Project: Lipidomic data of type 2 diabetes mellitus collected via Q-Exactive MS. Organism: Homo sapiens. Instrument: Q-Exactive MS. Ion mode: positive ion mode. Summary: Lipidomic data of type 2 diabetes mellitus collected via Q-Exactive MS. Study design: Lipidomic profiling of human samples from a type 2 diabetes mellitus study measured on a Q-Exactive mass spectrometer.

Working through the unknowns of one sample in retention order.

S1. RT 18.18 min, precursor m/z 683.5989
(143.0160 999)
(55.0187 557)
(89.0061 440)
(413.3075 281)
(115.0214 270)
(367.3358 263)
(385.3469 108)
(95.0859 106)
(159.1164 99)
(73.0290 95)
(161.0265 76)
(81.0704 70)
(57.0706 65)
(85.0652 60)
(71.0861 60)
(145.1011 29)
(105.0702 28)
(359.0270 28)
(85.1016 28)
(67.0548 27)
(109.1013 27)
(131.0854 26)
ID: Fragments with one fitting formula: 95.0859 C7H11+, 85.0652 C5H9O+, 81.0704 C6H9+, 73.0290 C3H5O2+, 71.0861 C5H11+, 57.0706 C4H9+.

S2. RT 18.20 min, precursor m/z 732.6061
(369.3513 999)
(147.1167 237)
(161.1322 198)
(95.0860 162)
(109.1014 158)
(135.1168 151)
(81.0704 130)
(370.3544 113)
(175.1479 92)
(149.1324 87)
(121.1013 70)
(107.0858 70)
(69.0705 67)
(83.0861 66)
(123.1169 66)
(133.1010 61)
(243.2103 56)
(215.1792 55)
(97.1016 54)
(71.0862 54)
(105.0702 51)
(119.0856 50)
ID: Fragments with one fitting formula: 149.1324 C11H17+, 135.1168 C10H15+, 123.1169 C9H15+, 121.1013 C9H13+, 119.0856 C9H11+, 109.1014 C8H13+, 107.0858 C8H11+, 105.0702 C8H9+, 97.1016 C7H13+, 95.0860 C7H11+, 83.0861 C6H11+, 81.0704 C6H9+, 71.0862 C5H11+, 69.0705 C5H9+.

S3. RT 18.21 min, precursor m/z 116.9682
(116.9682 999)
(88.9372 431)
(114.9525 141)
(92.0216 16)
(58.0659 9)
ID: Reads as inorganic or metal-containing ion.

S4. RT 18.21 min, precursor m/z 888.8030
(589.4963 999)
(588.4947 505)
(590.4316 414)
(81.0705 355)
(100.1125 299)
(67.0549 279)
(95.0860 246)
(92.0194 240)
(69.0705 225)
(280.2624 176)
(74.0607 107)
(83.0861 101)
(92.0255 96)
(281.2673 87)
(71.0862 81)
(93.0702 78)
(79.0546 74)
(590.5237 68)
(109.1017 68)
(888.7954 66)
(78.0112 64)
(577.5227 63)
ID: Composition C56H106NO6+; not identified further. A better scan would help confirm this.

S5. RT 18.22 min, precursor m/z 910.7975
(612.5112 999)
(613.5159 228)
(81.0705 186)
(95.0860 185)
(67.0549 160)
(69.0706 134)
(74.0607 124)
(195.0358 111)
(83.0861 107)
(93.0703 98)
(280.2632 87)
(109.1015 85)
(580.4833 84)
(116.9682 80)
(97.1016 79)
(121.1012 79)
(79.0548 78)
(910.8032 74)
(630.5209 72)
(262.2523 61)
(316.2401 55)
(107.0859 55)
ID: Fragments with one fitting formula: 121.1012 C9H13+, 109.1015 C8H13+, 107.0859 C8H11+, 97.1016 C7H13+, 95.0860 C7H11+, 93.0703 C7H9+, 83.0861 C6H11+, 81.0705 C6H9+, 79.0548 C6H7+, 74.0607 C3H8NO+, 69.0706 C5H9+, 67.0549 C5H7+.

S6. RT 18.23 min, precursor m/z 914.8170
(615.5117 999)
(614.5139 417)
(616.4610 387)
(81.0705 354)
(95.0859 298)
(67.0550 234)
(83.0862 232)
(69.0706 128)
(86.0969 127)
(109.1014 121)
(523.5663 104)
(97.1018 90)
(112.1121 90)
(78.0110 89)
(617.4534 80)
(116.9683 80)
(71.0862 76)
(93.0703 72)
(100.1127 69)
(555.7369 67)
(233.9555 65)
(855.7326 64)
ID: Best ion formula, uncertain: C58H108NO6+.

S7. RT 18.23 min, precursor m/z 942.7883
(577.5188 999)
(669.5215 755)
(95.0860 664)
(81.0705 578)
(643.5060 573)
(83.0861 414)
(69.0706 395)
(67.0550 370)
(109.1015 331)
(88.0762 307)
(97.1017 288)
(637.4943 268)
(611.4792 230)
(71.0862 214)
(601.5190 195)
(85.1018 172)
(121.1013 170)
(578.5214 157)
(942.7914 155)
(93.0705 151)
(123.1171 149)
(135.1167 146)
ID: Fragments with one fitting formula: 135.1167 C10H15+, 123.1171 C9H15+, 121.1013 C9H13+, 109.1015 C8H13+, 97.1017 C7H13+, 95.0860 C7H11+, 93.0705 C7H9+, 88.0762 C4H10NO+, 85.1018 C6H13+, 83.0861 C6H11+, 81.0705 C6H9+, 71.0862 C5H11+, 69.0706 C5H9+, 67.0550 C5H7+.

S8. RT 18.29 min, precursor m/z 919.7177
(919.7132 999) = C57H100KO6+ precursor
(851.7086 139)
(81.0705 126) = C6H9+
(95.0860 110) = C7H11+
(69.0705 78) = C5H9+
(71.0862 77) = C5H11+
(551.5049 73) = C35H67O4+
(67.0550 70) = C5H7+
(645.5084 67)
(109.1014 55) = C8H13+
(83.0861 37) = C6H11+
(552.5106 35)
(97.1014 26) = C7H13+
(85.1017 26) = C6H13+
(90.0920 23)
(121.1013 23) = C9H13+
(93.0702 22) = C7H9+
(852.7155 22)
(111.1172 20) = C8H15+
(123.1174 19) = C9H15+
(262.2545 19)
(620.4576 19) = C39H65KO3+•
ID: Best ion formula, uncertain: C57H100KO6+. Class: Glycerolipids. This ion alone may not settle the call.

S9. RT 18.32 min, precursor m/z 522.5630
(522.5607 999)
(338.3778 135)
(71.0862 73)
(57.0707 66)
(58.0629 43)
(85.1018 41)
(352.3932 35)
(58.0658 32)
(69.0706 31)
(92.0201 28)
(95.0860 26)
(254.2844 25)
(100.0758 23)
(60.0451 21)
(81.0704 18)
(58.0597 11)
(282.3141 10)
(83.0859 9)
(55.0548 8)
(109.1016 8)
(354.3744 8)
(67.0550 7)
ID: Fragments with one fitting formula: 109.1016 C8H13+, 100.0758 C5H10NO+, 95.0860 C7H11+, 85.1018 C6H13+, 83.0859 C6H11+, 81.0704 C6H9+, 71.0862 C5H11+, 69.0706 C5H9+, 67.0550 C5H7+, 60.0451 C2H6NO+, 58.0658 C3H8N+, 55.0548 C4H7+.

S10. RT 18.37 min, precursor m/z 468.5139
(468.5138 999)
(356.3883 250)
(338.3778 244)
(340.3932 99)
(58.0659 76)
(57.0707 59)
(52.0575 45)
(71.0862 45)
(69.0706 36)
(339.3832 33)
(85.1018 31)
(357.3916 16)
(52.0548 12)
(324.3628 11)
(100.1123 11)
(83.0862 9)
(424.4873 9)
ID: Likely formula C31H66NO ([M]+, ion C31H66NO+).

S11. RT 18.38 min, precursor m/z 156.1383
(58.0659 999) = C3H8N+
(156.1381 674) = C9H18NO+ precursor
(98.0968 522) = C6H12N+
(96.0812 116) = C6H10N+
(70.0658 56) = C4H8N+
(114.9526 43)
(81.0705 25)
(97.0767 24)
(137.1075 24)
ID: [M+H]+ of C9H17NO; best candidate, uncertain: Triacetonamine, CC1(C)CC(=O)CC(C)(C)N1.
Ranked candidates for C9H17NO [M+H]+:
- 0.66 Triacetonamine, CC1(C)CC(=O)CC(C)(C)N1
- 0.34 other

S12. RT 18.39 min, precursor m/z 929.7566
(929.7552 999) = C59H102NaO6+ precursor
(100.1125 348)
(81.0705 130) = C6H9+
(67.0549 124) = C5H7+
(95.0859 120) = C7H11+
(83.0861 110) = C6H11+
(74.0971 88)
(93.0702 73) = C7H9+
(69.0706 67) = C5H9+
(109.1015 61) = C8H13+
(79.0549 56) = C6H7+
(74.0606 49)
(121.1013 44) = C9H13+
(107.0859 41) = C8H11+
(91.0548 39) = C7H7+
(105.0702 35) = C8H9+
(101.1158 33)
(97.1018 29) = C7H13+
(627.5322 28) = C39H72NaO4+
(123.1170 27) = C9H15+
(135.1173 26) = C10H15+
(71.0862 24) = C5H11+
ID: Best ion formula, uncertain: C59H102NaO6+. Class: Glycerolipids.

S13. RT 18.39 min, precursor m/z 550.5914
(550.5916 999) = C37H76NO+ precursor
(282.3149 153)
(57.0706 139) = C4H9+
(71.0862 123) = C5H11+
(95.0859 69) = C7H11+
(83.0861 64) = C6H11+
(81.0705 63) = C6H9+
(69.0705 57) = C5H9+
(338.3807 53)
(85.1016 53) = C6H13+
(296.3314 48) = C20H42N+
(92.0191 37)
(67.0548 37) = C5H7+
(97.1016 36) = C7H13+
(109.1015 31) = C8H13+
(121.1009 13) = C9H13+
(58.0659 13) = C3H8N+
(59.0611 13)
(195.0370 12)
(55.0549 12) = C4H7+
(79.0547 12) = C6H7+
(137.1324 11) = C10H17+
ID: Composition C37H76NO+; not identified further.

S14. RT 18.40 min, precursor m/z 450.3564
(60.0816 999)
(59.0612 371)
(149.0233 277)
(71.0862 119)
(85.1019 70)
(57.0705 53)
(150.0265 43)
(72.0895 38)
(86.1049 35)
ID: Fragments with one fitting formula: 85.1019 C6H13+, 71.0862 C5H11+, 57.0705 C4H9+.

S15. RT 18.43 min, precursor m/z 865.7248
(865.7247 999) = C54H98NaO6+ precursor
(81.0705 155) = C6H9+
(95.0859 143) = C7H11+
(100.1125 141)
(67.0550 125) = C5H7+
(83.0861 96) = C6H11+
(69.0705 94) = C5H9+
(109.1015 80) = C8H13+
(60.0816 60)
(563.5029 51) = C34H68NaO4+
(121.1014 47) = C9H13+
(71.0863 47) = C5H11+
(585.4813 42)
(97.1017 40) = C7H13+
(79.0549 39) = C6H7+
(93.0705 38) = C7H9+
(583.4692 36)
(85.1018 35) = C6H13+
(123.1167 34) = C9H15+
(561.4868 31) = C34H66NaO4+
(623.5022 26) = C39H68NaO4+
(135.1171 25) = C10H15+
ID: Likely formula C54H98O6 ([M+Na]+, ion C54H98NaO6+). Class: Glycerolipids.
